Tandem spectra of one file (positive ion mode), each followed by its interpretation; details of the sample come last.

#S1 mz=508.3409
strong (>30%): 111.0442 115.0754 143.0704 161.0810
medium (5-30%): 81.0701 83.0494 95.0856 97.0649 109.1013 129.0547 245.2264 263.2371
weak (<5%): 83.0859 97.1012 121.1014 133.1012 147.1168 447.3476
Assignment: Fragments with one fitting formula: 161.0810 C7H13O4+, 143.0704 C7H11O3+, 129.0547 C6H9O3+, 115.0754 C6H11O2+, 111.0442 C6H7O2+, 109.1013 C8H13+, 97.0649 C6H9O+, 95.0856 C7H11+, 83.0494 C5H7O+, 81.0701 C6H9+. Tentative formulas, best first: C32H46NO4+, score 0.38; C25H51NO7P+, score 0.15. Elutes at 688 s.

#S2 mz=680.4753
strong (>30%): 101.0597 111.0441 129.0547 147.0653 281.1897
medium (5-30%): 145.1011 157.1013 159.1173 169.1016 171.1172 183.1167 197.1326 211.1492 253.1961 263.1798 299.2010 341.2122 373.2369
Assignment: Fragments with one fitting formula: 171.1172 C13H15+, 169.1016 C13H13+, 159.1173 C12H15+, 157.1013 C12H13+, 147.0653 C6H11O4+, 145.1011 C11H13+, 129.0547 C6H9O3+, 111.0441 C6H7O2+, 101.0597 C5H9O2+. Tentative formulas, best first: C38H66NO9+, score 0.28; C35H70NO9S+, score 0.13. Elutes at 690 s.

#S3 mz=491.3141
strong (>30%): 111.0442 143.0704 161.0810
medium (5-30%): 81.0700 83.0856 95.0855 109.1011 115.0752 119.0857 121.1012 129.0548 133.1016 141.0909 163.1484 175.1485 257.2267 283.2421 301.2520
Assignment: Ion formula probably C27H48KO5+. Another ion of the same compound would help confirm this. Confidence 0.64. Elutes at 691 s.
Fragment ions: 81.0700 C6H9+; 83.0856 C6H11+; 95.0855 C7H11+; 109.1011 C8H13+; 111.0442 C6H7O2+; 115.0752 C6H11O2+; 119.0857 C9H11+; 121.1012 C9H13+; 129.0548 C6H9O3+; 133.1016 C10H13+; 141.0909 C8H13O2+; 143.0704 C7H11O3+; 161.0810 C7H13O4+; 163.1484 C12H19+; 175.1485 C13H19+; 257.2267 C19H29+; 301.2520 C21H33O+

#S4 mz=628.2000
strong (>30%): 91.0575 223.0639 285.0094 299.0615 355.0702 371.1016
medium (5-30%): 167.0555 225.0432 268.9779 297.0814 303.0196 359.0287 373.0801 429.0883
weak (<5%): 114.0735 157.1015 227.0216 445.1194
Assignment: Likely siloxane background ion. Confidence 0.95. Elutes at 692 s.

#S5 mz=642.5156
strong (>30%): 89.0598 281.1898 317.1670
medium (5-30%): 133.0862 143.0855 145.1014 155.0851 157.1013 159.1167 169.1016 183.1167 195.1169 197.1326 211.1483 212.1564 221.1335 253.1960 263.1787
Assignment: C33H72NO10+; most likely C33H68O10 as [M+NH4]+. No structure assigned. Class: Organooxygen compounds. A better scan would help confirm this. Confidence 0.91. Elutes at 692 s.
Fragment ions: 89.0598 C4H9O2+; 133.0862 C6H13O3+; 143.0855 C11H11+; 145.1014 C11H13+; 155.0851 C12H11+; 157.1013 C12H13+; 159.1167 C12H15+; 169.1016 C13H13+; 183.1167 C14H15+; 195.1169 C15H15+; 197.1326 C15H17+; 211.1483 C16H19+; 212.1564 C16H20+•; 221.1335 C17H17+; 253.1960 C19H25+; 263.1787 C20H23+; 281.1898 C20H25O+
Ranked candidates for C33H68O10 [M+NH4]+: CCCCCCCCCCCCCCCOCCOCCOCCOCCOCCOCCOCCOCCOCCO (0.46); none of these (0.54)

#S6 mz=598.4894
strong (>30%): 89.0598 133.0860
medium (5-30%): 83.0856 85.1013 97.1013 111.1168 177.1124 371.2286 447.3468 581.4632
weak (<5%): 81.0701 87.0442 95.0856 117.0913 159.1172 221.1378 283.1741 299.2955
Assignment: [M+NH4]+ of C31H64O9; a weak lead is CCCCCCCCCCCCCCCOCCOCCOCCOCCOCCOCCOCCOCCO or something close to it. Class: Organooxygen compounds. Confidence 0.67. Elutes at 693 s.
Fragment ions: 83.0856 C6H11+; 85.1013 C6H13+; 87.0442 C4H7O2+; 97.1013 C7H13+; 111.1168 C8H15+; 117.0913 C6H13O2+; 299.2955 C19H39O2+; 371.2286 C16H35O9+; 581.4632 C31H65O9+
Ranked candidates for C31H64O9 [M+NH4]+: CCCCCCCCCCCCCCCOCCOCCOCCOCCOCCOCCOCCOCCO (0.67); none of these (0.33)

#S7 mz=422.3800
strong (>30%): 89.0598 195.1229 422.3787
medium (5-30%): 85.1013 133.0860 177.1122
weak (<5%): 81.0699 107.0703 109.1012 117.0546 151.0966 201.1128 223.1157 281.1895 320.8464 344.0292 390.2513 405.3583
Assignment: Fragments with one fitting formula: 151.0966 C6H15O4+, 133.0860 C6H13O3+, 117.0546 C5H9O3+, 107.0703 C4H11O3+, 89.0598 C4H9O2+, 85.1013 C6H13+. Elutes at 693 s.

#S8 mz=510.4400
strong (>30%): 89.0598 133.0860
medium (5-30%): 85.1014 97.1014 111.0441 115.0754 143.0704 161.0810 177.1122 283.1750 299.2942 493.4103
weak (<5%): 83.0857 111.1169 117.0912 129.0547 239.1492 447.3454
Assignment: Fragments with one fitting formula: 161.0810 C7H13O4+, 143.0704 C7H11O3+, 133.0860 C6H13O3+, 115.0754 C6H11O2+, 111.0441 C6H7O2+, 97.1014 C7H13+, 89.0598 C4H9O2+, 85.1014 C6H13+. Elutes at 694 s.

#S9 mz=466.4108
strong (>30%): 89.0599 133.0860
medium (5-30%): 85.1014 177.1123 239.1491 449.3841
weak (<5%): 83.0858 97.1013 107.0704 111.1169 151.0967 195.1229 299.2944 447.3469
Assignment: [M+NH4]+ of C25H52O6; a weak lead is CCCCCCCCCCCCCCCOCCOCCOCCOCCOCCO or something close to it. Class: Organooxygen compounds. Confidence 0.54. Elutes at 695 s.
Fragment ions: 83.0858 C6H11+; 85.1014 C6H13+; 97.1013 C7H13+; 151.0967 C6H15O4+; 239.1491 C10H23O6+; 449.3841 C25H53O6+
Ranked candidates for C25H52O6 [M+NH4]+: CCCCCCCCCCCCCCCOCCOCCOCCOCCOCCO (0.54); none of these (0.46)

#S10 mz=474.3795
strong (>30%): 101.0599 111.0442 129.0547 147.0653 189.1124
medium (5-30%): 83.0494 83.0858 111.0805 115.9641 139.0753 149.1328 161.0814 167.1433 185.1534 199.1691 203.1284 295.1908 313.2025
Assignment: [M+NH4]+ of C26H48O6; a weak lead is 6-(2-octadecanoyloxyethoxy)-6-oxohexanoic acid, CCCCCCCCCCCCCCCCCC(=O)OCCOC(=O)CCCCC(=O)O or something close to it. Class: Fatty Acyls. Confidence 0.50. Elutes at 696 s.
Fragment ions: 83.0494 C5H7O+; 83.0858 C6H11+; 101.0599 C5H9O2+; 111.0442 C6H7O2+; 111.0805 C7H11O+; 129.0547 C6H9O3+; 139.0753 C8H11O2+; 147.0653 C6H11O4+; 149.1328 C11H17+; 161.0814 C7H13O4+; 167.1433 C11H19O+; 185.1534 C11H21O2+; 189.1124 C9H17O4+; 199.1691 C12H23O2+; 203.1284 C10H19O4+

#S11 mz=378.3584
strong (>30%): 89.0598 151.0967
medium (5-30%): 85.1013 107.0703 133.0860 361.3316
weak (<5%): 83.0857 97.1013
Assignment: [M+NH4]+ of C21H44O4; a weak lead is 2-[2-(2-pentadecoxyethoxy)ethoxy]ethanol, CCCCCCCCCCCCCCCOCCOCCOCCO or something close to it. Class: Organooxygen compounds. Confidence 0.66. Elutes at 696 s.
Fragment ions: 85.1013 C6H13+; 107.0703 C4H11O3+; 151.0967 C6H15O4+; 361.3316 C21H45O4+
Ranked candidates for C21H44O4 [M+NH4]+: 2-[2-(2-pentadecoxyethoxy)ethoxy]ethanol, CCCCCCCCCCCCCCCOCCOCCOCCO (0.66); none of these (0.34)

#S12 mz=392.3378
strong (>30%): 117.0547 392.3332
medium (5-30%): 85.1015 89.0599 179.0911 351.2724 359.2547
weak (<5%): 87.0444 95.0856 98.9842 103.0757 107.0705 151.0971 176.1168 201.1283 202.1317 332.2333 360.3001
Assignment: Fragments with one fitting formula: 117.0547 C5H9O3+, 107.0705 C4H11O3+, 89.0599 C4H9O2+, 87.0444 C4H7O2+, 85.1015 C6H13+. Elutes at 696 s.

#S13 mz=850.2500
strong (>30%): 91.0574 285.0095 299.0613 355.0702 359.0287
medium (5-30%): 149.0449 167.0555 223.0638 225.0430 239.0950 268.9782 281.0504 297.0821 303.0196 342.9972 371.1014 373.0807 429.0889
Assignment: Likely siloxane background ion. Confidence 0.95. Elutes at 699 s.

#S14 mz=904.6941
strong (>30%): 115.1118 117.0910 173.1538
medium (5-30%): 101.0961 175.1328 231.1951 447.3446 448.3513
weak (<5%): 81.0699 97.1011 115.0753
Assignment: Ion formula probably C46H98NO15+. Confidence 0.66. Elutes at 699 s.
Fragment ions: 101.0961 C6H13O+; 115.1118 C7H15O+; 117.0910 C6H13O2+; 173.1538 C10H21O2+; 175.1328 C9H19O3+; 231.1951 C13H27O3+
Ranked candidates for C46H94O15 [M+NH4]+: CCCCOCC(C)OCC(C)OCC(C)OCC(C)OCC(C)OCC(C)OCC(C)OCC(C)OCC(C)OCC(C)OCC(C)OCC(C)OCC(C)OCC(C)O (0.43); CCCCOC(C)COC(C)COC(C)COC(C)COC(C)COC(C)COC(C)COC(C)COC(C)COC(C)COC(C)COC(C)COC(C)COC(C)CO (0.09); none of these (0.48)

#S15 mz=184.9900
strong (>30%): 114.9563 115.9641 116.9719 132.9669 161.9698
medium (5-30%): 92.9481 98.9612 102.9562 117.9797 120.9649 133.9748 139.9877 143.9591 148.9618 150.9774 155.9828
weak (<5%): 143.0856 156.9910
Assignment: Likely inorganic or metal-containing ion. Confidence 0.80. Elutes at 702 s.

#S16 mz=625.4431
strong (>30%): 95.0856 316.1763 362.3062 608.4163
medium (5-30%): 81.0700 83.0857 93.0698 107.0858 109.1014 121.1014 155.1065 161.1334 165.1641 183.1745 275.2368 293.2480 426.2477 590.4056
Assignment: C34H61N2O8+; most likely C34H57NO8 as [M+NH4]+. No structure assigned. Confidence 0.77. Elutes at 704 s.
Fragment ions: 81.0700 C6H9+; 83.0857 C6H11+; 93.0698 C7H9+; 95.0856 C7H11+; 107.0858 C8H11+; 109.1014 C8H13+; 121.1014 C9H13+; 155.1065 C9H15O2+; 161.1334 C12H17+; 165.1641 C12H21+; 183.1745 C12H23O+; 275.2368 C19H31O+; 293.2480 C19H33O2+; 316.1763 C15H26NO6+; 362.3062 C23H40NO2+; 426.2477 C22H36NO7+; 590.4056 C34H56NO7+; 608.4163 C34H58NO8+

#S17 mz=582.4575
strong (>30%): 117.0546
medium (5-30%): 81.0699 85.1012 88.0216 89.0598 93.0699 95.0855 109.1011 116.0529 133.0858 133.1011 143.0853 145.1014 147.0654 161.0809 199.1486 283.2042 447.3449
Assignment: [M+NH4]+ of C30H60O9; a weak lead is CCCCCCCCCCCCCCCOCCOCCOCCOCCOCCOCCOCC(=O)OC or something close to it. Class: Carboxylic acids and derivatives. A better scan would help confirm this. Confidence 0.66. Elutes at 704 s.
Fragment ions: 81.0699 C6H9+; 85.1012 C6H13+; 89.0598 C4H9O2+; 93.0699 C7H9+; 95.0855 C7H11+; 109.1011 C8H13+; 117.0546 C5H9O3+; 133.0858 C6H13O3+; 133.1011 C10H13+; 143.0853 C11H11+; 145.1014 C11H13+; 147.0654 C6H11O4+; 161.0809 C7H13O4+; 199.1486 C15H19+
Ranked candidates for C30H60O9 [M+NH4]+: CCCCCCCCCCCCCCCOCCOCCOCCOCCOCCOCCOCC(=O)OC (0.66); none of these (0.34)

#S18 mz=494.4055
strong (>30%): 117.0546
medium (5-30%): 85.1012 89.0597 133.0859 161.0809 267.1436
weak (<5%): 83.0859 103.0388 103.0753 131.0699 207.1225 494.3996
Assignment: [M+NH4]+ of C26H52O7; a weak lead is CCCCCCCCCCCCCCCOCCOCCOCCOCCOCC(=O)OC or something close to it. Class: Carboxylic acids and derivatives. Confidence 0.70. Elutes at 706 s.
Fragment ions: 85.1012 C6H13+; 117.0546 C5H9O3+; 161.0809 C7H13O4+; 267.1436 C11H23O7+; 494.3996 precursor
Ranked candidates for C26H52O7 [M+NH4]+: CCCCCCCCCCCCCCCOCCOCCOCCOCCOCC(=O)OC (0.70); none of these (0.30)

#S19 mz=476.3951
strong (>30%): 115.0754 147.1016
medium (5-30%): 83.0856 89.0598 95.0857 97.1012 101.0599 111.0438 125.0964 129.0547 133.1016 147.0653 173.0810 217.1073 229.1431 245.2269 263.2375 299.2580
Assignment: Ion formula probably C26H54NO6+. Confidence 0.63. Elutes at 706 s.
Fragment ions: 83.0856 C6H11+; 95.0857 C7H11+; 97.1012 C7H13+; 101.0599 C5H9O2+; 111.0438 C6H7O2+; 115.0754 C6H11O2+; 125.0964 C8H13O+; 129.0547 C6H9O3+; 133.1016 C10H13+; 147.0653 C6H11O4+; 147.1016 C7H15O3+; 173.0810 C8H13O4+; 217.1073 C10H17O5+; 229.1431 C12H21O4+; 245.2269 C18H29+; 299.2580 C18H35O3+

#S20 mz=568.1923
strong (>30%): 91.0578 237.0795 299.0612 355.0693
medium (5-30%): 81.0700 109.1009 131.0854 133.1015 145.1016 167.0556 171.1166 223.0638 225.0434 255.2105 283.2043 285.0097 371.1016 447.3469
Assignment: Likely siloxane background ion. Confidence 0.95. Elutes at 707 s.

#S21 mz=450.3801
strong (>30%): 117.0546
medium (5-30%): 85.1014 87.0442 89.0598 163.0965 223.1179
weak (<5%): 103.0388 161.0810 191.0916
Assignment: Likely methyl 2-[2-[2-(2-pentadecoxyethoxy)ethoxy]ethoxy]acetate, CCCCCCCCCCCCCCCOCCOCCOCCOCC(=O)OC or a close isomer (C24H48O6, [M+NH4]+). Class: Carboxylic acids and derivatives. Confidence 0.72. Elutes at 707 s.
Fragment ions: 85.1014 C6H13+; 87.0442 C4H7O2+; 117.0546 C5H9O3+; 163.0965 C7H15O4+; 223.1179 C9H19O6+
Ranked candidates for C24H48O6 [M+NH4]+: methyl 2-[2-[2-(2-pentadecoxyethoxy)ethoxy]ethoxy]acetate, CCCCCCCCCCCCCCCOCCOCCOCCOCC(=O)OC (0.72); none of these (0.28)

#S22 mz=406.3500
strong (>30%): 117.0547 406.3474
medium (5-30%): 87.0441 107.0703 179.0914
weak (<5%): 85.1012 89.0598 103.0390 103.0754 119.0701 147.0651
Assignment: Fragments with one fitting formula: 119.0701 C5H11O3+, 117.0547 C5H9O3+, 107.0703 C4H11O3+, 87.0441 C4H7O2+. Elutes at 709 s.

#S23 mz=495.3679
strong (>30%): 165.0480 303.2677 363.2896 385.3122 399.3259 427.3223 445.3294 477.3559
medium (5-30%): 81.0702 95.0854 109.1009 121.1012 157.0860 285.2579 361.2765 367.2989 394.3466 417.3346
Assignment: C29H51O6+; most likely C29H50O6 as [M+H]+. No structure assigned. Confidence 0.92. Elutes at 712 s.
Fragment ions: 81.0702 C6H9+; 95.0854 C7H11+; 109.1009 C8H13+; 121.1012 C9H13+; 157.0860 C8H13O3+; 285.2579 C21H33+; 303.2677 C21H35O+; 363.2896 C23H39O3+; 367.2989 C26H39O+; 399.3259 C27H43O2+; 427.3223 C28H43O3+; 477.3559 C29H49O5+

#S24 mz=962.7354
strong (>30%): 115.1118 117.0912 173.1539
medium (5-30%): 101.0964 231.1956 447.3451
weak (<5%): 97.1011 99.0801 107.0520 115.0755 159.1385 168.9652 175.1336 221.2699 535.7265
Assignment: Ion formula probably C49H104NO16+. Confidence 0.50. Elutes at 715 s.
Fragment ions: 101.0964 C6H13O+; 115.0755 C6H11O2+; 115.1118 C7H15O+; 117.0912 C6H13O2+; 173.1539 C10H21O2+; 175.1336 C9H19O3+; 231.1956 C13H27O3+; 447.3451 C28H47O4+
Ranked candidates for C49H100O16 [M+NH4]+: CCCCOCC(C)OCC(C)OCC(C)OCC(C)OCC(C)OCC(C)OCC(C)OCC(C)OCC(C)OCC(C)OCC(C)OCC(C)OCC(C)OCC(C)OCC(C)O (in silico) (0.13); none of these (0.87)

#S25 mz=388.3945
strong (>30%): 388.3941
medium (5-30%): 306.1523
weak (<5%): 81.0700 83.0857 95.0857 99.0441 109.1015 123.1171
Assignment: Ion formula probably C27H50N+. A better scan would help confirm this. Elutes at 717 s.

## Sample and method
Source given for the study: environmental samples
Mass spectrometer: Q Exactive
Sample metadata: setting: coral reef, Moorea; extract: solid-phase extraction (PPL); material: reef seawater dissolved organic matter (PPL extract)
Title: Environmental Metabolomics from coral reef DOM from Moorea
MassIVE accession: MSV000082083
